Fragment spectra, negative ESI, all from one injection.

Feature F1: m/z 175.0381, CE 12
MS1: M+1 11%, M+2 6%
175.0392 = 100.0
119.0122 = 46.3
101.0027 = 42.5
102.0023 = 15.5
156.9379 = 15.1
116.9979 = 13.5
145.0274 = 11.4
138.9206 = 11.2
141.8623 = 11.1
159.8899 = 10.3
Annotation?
Neutral losses: CH2O to 145.0274. Tentative composition C10H7O3-. A better scan would help confirm this. tR 12.0 min.

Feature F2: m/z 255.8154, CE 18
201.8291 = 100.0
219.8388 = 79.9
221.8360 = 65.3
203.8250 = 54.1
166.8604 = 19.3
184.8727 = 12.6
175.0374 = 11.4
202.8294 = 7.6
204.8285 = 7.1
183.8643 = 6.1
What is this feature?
Reads as inorganic or metal-containing ion. (p = 0.80). tR 12.2 min.

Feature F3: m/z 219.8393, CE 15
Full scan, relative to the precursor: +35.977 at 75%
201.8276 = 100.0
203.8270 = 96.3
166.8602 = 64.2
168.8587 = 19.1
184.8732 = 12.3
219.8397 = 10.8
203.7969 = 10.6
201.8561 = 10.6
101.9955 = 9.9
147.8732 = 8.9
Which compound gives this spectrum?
Reads as inorganic or metal-containing ion. (p = 0.80). tR 12.3 min.

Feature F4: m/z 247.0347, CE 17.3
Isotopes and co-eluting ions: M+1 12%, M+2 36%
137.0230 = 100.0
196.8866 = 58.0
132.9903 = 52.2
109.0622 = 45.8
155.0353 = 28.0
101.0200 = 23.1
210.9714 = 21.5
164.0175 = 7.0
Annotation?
Tentative composition C11H7N2O5-. tR 12.3 min.

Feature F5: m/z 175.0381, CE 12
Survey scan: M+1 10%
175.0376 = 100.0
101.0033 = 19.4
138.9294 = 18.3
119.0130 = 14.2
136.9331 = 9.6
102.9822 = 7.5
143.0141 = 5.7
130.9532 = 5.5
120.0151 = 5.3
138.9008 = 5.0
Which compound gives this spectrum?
Tentative composition C10H7O3-. A better scan would help confirm this. tR 12.4 min.

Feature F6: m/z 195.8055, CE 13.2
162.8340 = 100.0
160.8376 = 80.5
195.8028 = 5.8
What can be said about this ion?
Reads as inorganic or metal-containing ion. (p = 0.80). tR 12.5 min.

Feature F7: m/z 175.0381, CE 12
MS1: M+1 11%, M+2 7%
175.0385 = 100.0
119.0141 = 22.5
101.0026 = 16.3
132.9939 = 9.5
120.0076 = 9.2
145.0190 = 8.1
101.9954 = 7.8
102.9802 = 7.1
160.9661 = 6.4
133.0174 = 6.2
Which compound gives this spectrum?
Composition C10H7O3-; not identified further. A better scan would help confirm this. tR 12.7 min.

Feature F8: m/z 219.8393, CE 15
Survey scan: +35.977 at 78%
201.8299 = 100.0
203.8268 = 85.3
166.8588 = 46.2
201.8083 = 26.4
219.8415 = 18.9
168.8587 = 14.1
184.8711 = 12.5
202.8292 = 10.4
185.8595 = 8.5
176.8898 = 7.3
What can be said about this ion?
Reads as inorganic or metal-containing ion. (p = 0.80). tR 12.9 min.

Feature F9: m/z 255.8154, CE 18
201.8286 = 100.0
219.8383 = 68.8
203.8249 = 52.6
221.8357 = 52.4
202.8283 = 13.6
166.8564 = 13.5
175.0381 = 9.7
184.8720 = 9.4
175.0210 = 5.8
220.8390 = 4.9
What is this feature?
Reads as inorganic or metal-containing ion. (p = 0.80). tR 13.2 min.

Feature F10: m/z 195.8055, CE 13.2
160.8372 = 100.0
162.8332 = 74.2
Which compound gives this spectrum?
Reads as inorganic or metal-containing ion. (p = 0.80). tR 13.3 min.

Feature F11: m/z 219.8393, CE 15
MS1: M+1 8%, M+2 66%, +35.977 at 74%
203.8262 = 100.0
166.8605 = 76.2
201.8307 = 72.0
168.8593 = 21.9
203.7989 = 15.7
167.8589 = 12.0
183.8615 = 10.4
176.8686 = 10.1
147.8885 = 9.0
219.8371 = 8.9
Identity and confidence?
Reads as inorganic or metal-containing ion. (p = 0.80). tR 13.3 min.

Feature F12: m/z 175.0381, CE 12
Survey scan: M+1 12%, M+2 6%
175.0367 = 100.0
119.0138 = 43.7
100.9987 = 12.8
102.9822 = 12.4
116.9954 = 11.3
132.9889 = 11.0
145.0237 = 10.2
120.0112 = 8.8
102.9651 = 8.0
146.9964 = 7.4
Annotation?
Candidate ion formulas, none certain: C10H7O3- (score 0.71, explains 15%). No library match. tR 13.5 min.

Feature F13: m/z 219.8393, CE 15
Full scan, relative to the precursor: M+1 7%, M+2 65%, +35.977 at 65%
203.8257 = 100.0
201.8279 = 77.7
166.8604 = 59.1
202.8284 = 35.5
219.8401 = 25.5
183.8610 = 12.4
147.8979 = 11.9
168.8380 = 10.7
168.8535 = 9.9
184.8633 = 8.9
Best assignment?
Reads as inorganic or metal-containing ion. (p = 0.80). tR 13.7 min.

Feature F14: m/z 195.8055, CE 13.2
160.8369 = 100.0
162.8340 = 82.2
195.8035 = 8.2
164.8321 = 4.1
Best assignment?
Reads as inorganic or metal-containing ion. (p = 0.80). tR 14.0 min.

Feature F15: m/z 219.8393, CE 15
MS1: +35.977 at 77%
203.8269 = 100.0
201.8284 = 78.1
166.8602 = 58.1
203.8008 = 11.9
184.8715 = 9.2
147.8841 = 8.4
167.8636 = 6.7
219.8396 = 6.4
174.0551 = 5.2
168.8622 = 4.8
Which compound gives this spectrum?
Reads as inorganic or metal-containing ion. (p = 0.80). tR 14.0 min.

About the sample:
Organism: Homo sapiens
MS platform: Agilent 6550 QTOF
Preparation in this study: Chloroform-methanol (2:1) extraction split into aqueous and organic fractions, reconstituted in methanol-water with reserpine internal standard; HILIC and RPLC on Agilent 6550 Q-TOF, positive and negative ionization.
Material: follicular fluid
Method: HILIC negative mode
Sample metadata: sample source: Follicular fluid; fertility status: Control
Project: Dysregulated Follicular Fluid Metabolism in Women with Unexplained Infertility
